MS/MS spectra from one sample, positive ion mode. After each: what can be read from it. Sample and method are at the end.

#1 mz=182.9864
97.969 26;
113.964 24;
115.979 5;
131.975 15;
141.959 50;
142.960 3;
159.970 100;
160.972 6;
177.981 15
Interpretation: Likely inorganic or metal-containing ion. Elutes at 893 s.

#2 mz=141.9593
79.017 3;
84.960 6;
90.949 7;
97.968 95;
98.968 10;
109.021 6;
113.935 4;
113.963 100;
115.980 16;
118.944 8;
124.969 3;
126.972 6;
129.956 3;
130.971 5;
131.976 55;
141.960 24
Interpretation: Likely inorganic or metal-containing ion. Elutes at 893 s.

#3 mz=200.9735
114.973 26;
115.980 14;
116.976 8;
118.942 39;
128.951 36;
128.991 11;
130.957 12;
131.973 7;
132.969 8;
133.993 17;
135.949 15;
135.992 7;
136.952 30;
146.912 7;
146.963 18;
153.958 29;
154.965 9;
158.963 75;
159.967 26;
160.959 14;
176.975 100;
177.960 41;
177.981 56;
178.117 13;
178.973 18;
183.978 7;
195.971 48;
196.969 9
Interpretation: Likely inorganic or metal-containing ion. A better scan would help confirm this. Elutes at 896 s.

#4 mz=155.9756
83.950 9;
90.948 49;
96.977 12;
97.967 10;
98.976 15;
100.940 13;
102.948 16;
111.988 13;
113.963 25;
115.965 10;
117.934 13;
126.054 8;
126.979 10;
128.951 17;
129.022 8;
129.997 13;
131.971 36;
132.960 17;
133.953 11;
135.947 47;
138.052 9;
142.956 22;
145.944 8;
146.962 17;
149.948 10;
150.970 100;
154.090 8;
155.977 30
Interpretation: Likely inorganic or metal-containing ion. A better scan would help confirm this. Elutes at 898 s.

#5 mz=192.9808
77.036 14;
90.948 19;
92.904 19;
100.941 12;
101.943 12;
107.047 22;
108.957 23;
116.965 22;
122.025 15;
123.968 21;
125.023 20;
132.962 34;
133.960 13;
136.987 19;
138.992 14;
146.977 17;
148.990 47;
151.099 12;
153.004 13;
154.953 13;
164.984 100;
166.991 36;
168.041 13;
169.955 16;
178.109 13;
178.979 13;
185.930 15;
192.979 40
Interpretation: Ion formula probably C5H5O6S+. A better scan would help confirm this. Much of the strong signal is not assigned to this ion. Elutes at 898 s.

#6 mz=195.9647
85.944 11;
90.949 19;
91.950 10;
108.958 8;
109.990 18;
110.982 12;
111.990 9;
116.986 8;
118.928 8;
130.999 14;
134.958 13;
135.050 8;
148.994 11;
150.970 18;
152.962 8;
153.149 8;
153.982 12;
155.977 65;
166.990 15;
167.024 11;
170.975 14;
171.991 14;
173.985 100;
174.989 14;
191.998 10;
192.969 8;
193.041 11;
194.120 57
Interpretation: Likely inorganic or metal-containing ion. A better scan would help confirm this. Elutes at 900 s.

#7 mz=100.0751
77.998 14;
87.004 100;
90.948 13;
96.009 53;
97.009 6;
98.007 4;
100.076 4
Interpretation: Ion formula probably C5H10NO+. A better scan would help confirm this. Much of the strong signal is not assigned to this ion. Elutes at 901 s.

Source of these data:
Source: Mus musculus
MS platform: maXis
Strain: C57Bl/6
Time: 11 months
Health: NASH, obese, no b or t cells
Antibiotics: none
Method: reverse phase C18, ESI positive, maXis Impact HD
Treatment: high-fat diet
Genotype: Rag1 knockout
Material: feces
Extract: ethanol-water (9:1)
Project: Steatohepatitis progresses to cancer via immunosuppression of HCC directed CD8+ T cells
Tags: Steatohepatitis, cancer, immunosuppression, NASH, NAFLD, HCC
